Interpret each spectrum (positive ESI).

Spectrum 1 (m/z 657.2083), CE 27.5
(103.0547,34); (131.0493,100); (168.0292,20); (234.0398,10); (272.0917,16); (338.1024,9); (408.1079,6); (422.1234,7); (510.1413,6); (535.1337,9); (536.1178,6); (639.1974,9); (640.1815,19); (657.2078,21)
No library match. Formula candidates: C35H33N2O11+ 0.81. If C35H33N2O11+: main product ions: 640.1815 C35H30NO11+, 639.1974 C35H31N2O10+, 536.1178 C27H22NO11+, 535.1337 C27H23N2O10+, 510.1413 C26H24NO10+, 422.1234 C23H20NO7+, 408.1079 C22H18NO7+, 338.1024 C19H16NO5+, 272.0917 C15H14NO4+, 234.0398 C11H8NO5+, 168.0292 C7H6NO4+, 131.0493 C9H7O+, 103.0547 C8H7+. Losses from the precursor: NH3 to 640.1815.

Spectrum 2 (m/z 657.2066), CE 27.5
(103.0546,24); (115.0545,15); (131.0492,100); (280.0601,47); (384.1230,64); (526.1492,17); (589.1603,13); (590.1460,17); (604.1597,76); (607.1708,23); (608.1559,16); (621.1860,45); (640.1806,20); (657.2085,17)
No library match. Formula candidates: C35H33N2O11+ 0.42; C21H38N4NaO18+ 0.14; C27H37N4O13S+ 0.14. Losses from the precursor: NH3 to 640.1806, 2 H2O to 621.1860. Small ions: 115.0545 C9H7+, 103.0546 C8H7+.

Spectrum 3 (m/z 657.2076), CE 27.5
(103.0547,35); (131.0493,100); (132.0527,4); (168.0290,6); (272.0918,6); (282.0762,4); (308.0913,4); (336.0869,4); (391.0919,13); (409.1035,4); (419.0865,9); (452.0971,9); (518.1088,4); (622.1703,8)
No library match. Formula candidates: C35H33N2O11+ 0.71; C27H37N4O13S+ 0.21. The first would be C35H32N2O11 as [M+H]+. If C35H33N2O11+: assigned ions: 622.1703 C35H28NO10+, 518.1088 C27H20NO10+, 452.0971 C23H18NO9+, 419.0865 C22H15N2O7+, 409.1035 C21H17N2O7+, 391.0919 C21H15N2O6+, 272.0918 C15H14NO4+, 168.0290 C7H6NO4+, 131.0493 C9H7O+, 103.0547 C8H7+.

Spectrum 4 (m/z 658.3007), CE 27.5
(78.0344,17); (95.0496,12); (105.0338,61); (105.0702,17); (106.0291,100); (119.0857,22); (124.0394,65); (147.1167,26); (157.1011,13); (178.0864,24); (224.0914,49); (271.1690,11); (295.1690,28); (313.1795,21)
Ion C38H44NO9+, likely [M+H]+ of C38H43NO9; structure open. (p = 0.82).
Peak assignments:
78.0344 = C5H4N+
95.0496 = C6H7O+
105.0338 = C7H5O+
105.0702 = C8H9+
106.0291 = C6H4NO+
119.0857 = C9H11+
124.0394 = C6H6NO2+
147.1167 = C11H15+
157.1011 = C12H13+
178.0864 = C10H12NO2+
224.0914 = C11H14NO4+
271.1690 = C18H23O2+
295.1690 = C20H23O2+
313.1795 = C20H25O3+

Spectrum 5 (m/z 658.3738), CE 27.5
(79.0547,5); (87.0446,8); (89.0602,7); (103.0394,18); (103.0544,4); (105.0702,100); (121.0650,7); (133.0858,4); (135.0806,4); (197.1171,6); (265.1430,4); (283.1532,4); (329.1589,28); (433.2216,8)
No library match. Formula candidates: C40H52NO7+ 0.57. The first would be C40H51NO7 as [M+H]+. If C40H52NO7+: fragments: 433.2216 C24H33O7+, 329.1589 C16H25O7+, 197.1171 C11H17O3+, 135.0806 C9H11O+, 121.0650 C8H9O+, 105.0702 C8H9+, 103.0544 C8H7+, 103.0394 C4H7O3+, 87.0446 C4H7O2+, 79.0547 C6H7+.

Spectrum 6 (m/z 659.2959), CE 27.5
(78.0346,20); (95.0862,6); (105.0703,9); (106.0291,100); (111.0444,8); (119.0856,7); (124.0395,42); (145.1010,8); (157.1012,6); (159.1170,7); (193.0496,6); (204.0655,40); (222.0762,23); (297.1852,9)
Best ion formula, uncertain: C37H43N2O9+. (p = 0.58).
Peak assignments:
78.0346 = C5H4N+
95.0862 = C7H11+
105.0703 = C8H9+
106.0291 = C6H4NO+
111.0444 = C6H7O2+
119.0856 = C9H11+
124.0395 = C6H6NO2+
145.1010 = C11H13+
157.1012 = C12H13+
159.1170 = C12H15+
193.0496 = C10H9O4+
204.0655 = C11H10NO3+
222.0762 = C11H12NO4+
297.1852 = C20H25O2+

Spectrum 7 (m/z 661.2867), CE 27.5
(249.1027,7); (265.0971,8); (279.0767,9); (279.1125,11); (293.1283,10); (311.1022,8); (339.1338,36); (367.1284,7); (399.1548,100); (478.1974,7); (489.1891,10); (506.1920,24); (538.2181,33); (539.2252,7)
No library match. Formula candidates: C35H41N4O9+ 0.09.

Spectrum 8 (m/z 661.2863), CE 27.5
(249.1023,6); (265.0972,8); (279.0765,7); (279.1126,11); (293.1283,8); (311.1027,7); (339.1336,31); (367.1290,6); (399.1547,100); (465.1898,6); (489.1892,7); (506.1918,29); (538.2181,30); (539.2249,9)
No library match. No confident formula.

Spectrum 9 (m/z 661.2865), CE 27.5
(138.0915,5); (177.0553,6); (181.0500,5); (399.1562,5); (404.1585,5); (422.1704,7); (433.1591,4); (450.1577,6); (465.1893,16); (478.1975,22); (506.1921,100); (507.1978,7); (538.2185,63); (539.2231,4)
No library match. No confident formula.

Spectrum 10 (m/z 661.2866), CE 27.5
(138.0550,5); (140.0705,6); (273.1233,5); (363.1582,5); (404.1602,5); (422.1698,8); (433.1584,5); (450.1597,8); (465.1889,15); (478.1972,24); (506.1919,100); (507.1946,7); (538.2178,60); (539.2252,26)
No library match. No confident formula. Small ions: 140.0705 C7H10NO2+, 138.0550 C7H8NO2+.

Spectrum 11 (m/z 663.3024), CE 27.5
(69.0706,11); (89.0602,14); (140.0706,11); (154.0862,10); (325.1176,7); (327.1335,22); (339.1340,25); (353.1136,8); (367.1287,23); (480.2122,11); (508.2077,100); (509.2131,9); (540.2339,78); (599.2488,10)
Ion C35H43N4O9+, likely [M+H]+ of C35H42N4O9; structure open. (p = 0.78).
Peak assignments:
69.0706 = C5H9+
140.0706 = C7H10NO2+
154.0862 = C8H12NO2+
325.1176 = C18H17N2O4+
327.1335 = C18H19N2O4+
339.1340 = C19H19N2O4+
353.1136 = C19H17N2O5+
367.1287 = C20H19N2O5+
480.2122 = C26H30N3O6+ (C9H13NO3 lost)
508.2077 = C27H30N3O7+ (C8H13NO2 lost)
540.2339 = C28H34N3O8+ (C7H9NO lost)
599.2488 = C33H35N4O7+ (C2H8O2 lost)

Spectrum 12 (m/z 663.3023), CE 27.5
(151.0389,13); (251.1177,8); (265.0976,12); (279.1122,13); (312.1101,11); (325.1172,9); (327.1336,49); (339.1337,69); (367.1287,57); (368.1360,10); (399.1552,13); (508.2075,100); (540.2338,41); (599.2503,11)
Ion C35H43N4O9+, likely [M+H]+ of C35H42N4O9; structure open. Likely class: Tetrapyrroles and derivatives. (p = 0.81).
Peak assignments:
151.0389 = C8H7O3+
251.1177 = C16H15N2O+
265.0976 = C16H13N2O2+
279.1122 = C17H15N2O2+
312.1101 = C17H16N2O4+•
327.1336 = C18H19N2O4+
339.1337 = C19H19N2O4+
367.1287 = C20H19N2O5+
399.1552 = C21H23N2O6+
508.2075 = C27H30N3O7+ (C8H13NO2 lost)
540.2338 = C28H34N3O8+ (C7H9NO lost)
599.2503 = C33H35N4O7+ (C2H8O2 lost)

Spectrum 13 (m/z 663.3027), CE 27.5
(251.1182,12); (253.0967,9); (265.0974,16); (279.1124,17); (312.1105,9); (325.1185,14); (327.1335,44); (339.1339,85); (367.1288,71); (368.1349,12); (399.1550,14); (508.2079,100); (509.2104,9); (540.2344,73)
Ion C35H43N4O9+, likely [M+H]+ of C35H42N4O9; structure open. Likely class: Tetrapyrroles and derivatives. (p = 0.81).
Peak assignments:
251.1182 = C16H15N2O+
253.0967 = C15H13N2O2+
265.0974 = C16H13N2O2+
279.1124 = C17H15N2O2+
325.1185 = C18H17N2O4+
327.1335 = C18H19N2O4+
339.1339 = C19H19N2O4+
367.1288 = C20H19N2O5+
399.1550 = C21H23N2O6+
508.2079 = C27H30N3O7+ (C8H13NO2 lost)
540.2344 = C28H34N3O8+ (C7H9NO lost)

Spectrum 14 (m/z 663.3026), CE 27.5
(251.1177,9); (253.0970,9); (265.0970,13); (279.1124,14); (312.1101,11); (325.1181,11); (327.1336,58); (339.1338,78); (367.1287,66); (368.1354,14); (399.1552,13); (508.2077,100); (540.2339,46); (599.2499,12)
Ion C35H43N4O9+, likely [M+H]+ of C35H42N4O9; structure open. Likely class: Tetrapyrroles and derivatives. (p = 0.81).
Peak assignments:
251.1177 = C16H15N2O+
253.0970 = C15H13N2O2+
265.0970 = C16H13N2O2+
279.1124 = C17H15N2O2+
312.1101 = C17H16N2O4+•
325.1181 = C18H17N2O4+
327.1336 = C18H19N2O4+
339.1338 = C19H19N2O4+
367.1287 = C20H19N2O5+
368.1354 = C17H22NO8+
399.1552 = C21H23N2O6+
508.2077 = C27H30N3O7+ (C8H13NO2 lost)
540.2339 = C28H34N3O8+ (C7H9NO lost)
599.2499 = C33H35N4O7+ (C2H8O2 lost)

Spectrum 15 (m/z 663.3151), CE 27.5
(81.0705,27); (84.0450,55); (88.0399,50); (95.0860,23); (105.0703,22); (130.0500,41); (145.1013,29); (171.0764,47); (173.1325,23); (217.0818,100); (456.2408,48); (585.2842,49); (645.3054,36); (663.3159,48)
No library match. No confident formula. Losses from the precursor: H2O to 645.3054. Small ions: 173.1325 C13H17+, 171.0764 C7H11N2O3+, 145.1013 C11H13+, 130.0500 C5H8NO3+, 105.0703 C8H9+, 95.0860 C7H11+, 88.0399 C3H6NO2+, 84.0450 C4H6NO+, 81.0705 C6H9+.

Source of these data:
Study organism: Scutellaria barbata
Mass spectrometer: Q Exactive
Data set: Reference metabolome of Scutellaria barbata, several tissues, redundant spectra removed
